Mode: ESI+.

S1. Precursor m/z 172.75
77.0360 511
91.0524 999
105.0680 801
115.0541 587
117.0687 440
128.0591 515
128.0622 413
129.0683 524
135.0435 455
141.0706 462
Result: Unknown. Eluted at 17.1 min.

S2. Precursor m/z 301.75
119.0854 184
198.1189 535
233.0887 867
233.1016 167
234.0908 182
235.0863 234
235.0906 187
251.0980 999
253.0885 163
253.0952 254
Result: Not annotated. Eluted at 17.1 min.

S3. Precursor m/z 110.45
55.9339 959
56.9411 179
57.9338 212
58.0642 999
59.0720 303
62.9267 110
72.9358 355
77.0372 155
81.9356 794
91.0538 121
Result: Unknown. Eluted at 17.1 min.

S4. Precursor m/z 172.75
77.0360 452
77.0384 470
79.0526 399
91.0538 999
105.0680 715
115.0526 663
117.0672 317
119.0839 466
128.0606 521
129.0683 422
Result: Not annotated. Eluted at 17.1 min.

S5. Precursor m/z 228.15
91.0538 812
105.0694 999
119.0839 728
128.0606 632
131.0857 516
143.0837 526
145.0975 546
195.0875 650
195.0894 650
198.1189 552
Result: Fragments with one fitting formula: 131.0857 C10H11+. Eluted at 17.1 min.

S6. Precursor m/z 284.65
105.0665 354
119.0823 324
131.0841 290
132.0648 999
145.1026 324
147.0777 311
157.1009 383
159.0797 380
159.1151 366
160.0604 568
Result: No confident match or formula. Eluted at 17.1 min.

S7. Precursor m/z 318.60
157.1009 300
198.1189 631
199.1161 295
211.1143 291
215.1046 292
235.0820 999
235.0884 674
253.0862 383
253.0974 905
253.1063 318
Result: Unknown. Eluted at 17.1 min.

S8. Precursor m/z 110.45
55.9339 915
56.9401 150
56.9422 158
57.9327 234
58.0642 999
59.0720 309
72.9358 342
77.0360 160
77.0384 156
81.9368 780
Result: No confident match or formula. Eluted at 17.1 min.

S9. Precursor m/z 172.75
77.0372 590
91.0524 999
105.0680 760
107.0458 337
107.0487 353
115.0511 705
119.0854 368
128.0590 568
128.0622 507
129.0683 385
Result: No annotation. Eluted at 17.1 min.

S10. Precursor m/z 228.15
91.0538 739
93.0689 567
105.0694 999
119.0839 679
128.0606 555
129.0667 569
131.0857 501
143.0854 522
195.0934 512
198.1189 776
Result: Fragments with one fitting formula: 143.0854 C11H11+, 131.0857 C10H11+. Eluted at 17.1 min.

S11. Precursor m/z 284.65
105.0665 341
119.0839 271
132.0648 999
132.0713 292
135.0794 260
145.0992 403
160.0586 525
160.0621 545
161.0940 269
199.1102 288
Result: No annotation. Eluted at 17.1 min.

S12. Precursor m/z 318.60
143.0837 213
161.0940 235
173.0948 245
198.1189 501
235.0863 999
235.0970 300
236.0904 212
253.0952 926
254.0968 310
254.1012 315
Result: Not annotated. Eluted at 17.1 min.

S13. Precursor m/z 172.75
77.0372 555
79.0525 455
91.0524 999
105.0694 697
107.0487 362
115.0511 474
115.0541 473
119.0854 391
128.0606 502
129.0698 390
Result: No confident match or formula. Eluted at 17.1 min.

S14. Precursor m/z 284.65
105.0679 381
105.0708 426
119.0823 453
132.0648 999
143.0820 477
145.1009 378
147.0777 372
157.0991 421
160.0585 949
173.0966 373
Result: No annotation. Eluted at 17.1 min.

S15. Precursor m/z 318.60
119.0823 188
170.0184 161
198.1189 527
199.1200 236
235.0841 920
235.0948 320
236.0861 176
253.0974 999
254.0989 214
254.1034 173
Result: No confident match or formula. Eluted at 17.1 min.

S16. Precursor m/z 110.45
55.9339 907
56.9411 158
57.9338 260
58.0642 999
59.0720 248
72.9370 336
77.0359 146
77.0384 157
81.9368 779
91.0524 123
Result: Unknown. Eluted at 17.1 min.

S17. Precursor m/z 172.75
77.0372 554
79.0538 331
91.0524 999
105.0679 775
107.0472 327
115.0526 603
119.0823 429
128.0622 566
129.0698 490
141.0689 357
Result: No annotation. Eluted at 17.1 min.

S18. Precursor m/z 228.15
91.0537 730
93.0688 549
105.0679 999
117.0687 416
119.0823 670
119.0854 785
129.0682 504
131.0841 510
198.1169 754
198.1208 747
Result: Fragments with one fitting formula: 119.0854 C9H11+. Eluted at 17.1 min.

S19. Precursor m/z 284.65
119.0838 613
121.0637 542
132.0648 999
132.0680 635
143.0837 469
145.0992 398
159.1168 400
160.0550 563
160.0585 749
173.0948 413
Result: No confident match or formula. Eluted at 17.2 min.

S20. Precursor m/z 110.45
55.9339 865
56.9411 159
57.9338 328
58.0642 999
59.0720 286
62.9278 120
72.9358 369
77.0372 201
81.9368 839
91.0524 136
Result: Not annotated. Eluted at 17.2 min.

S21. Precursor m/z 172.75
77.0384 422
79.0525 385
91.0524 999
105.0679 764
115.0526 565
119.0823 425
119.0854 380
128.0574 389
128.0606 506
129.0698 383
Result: Not annotated. Eluted at 17.2 min.

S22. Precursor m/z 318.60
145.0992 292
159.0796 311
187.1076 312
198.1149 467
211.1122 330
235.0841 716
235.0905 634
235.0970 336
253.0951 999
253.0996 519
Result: No confident match or formula. Eluted at 17.2 min.

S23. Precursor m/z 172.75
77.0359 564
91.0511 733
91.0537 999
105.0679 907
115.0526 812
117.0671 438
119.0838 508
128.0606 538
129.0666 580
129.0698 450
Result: No annotation. Eluted at 17.2 min.

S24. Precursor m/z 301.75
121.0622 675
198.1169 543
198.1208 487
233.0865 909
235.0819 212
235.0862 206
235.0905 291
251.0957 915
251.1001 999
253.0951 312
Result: Unassigned. Eluted at 17.2 min.

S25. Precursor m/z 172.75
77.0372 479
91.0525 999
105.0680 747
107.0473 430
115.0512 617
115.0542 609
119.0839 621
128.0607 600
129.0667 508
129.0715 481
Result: No confident match or formula. Eluted at 17.2 min.

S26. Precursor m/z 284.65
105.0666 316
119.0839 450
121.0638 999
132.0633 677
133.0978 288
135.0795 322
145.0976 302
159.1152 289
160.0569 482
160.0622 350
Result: No annotation. Eluted at 17.2 min.

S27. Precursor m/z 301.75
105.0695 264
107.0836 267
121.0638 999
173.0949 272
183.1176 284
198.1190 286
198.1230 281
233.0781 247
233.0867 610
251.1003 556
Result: No annotation. Eluted at 17.2 min.

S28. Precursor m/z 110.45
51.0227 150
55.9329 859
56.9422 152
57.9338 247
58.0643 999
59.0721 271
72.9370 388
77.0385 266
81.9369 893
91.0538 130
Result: Unknown. Eluted at 17.2 min.

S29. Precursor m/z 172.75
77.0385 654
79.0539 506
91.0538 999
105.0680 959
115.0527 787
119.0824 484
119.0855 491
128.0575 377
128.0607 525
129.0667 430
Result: No confident match or formula. Eluted at 17.2 min.

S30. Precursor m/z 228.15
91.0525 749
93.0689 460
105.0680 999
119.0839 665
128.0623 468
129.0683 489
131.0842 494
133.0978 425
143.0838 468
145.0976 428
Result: No confident match or formula. Eluted at 17.2 min.

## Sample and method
Study organism: Water
Study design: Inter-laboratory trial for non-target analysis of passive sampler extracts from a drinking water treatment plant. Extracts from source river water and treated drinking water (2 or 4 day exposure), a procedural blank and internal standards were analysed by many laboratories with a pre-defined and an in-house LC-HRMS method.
Sample: material: drinking water passive sampler extract; method: in-house method, reversed-phase LC-HRMS
MassIVE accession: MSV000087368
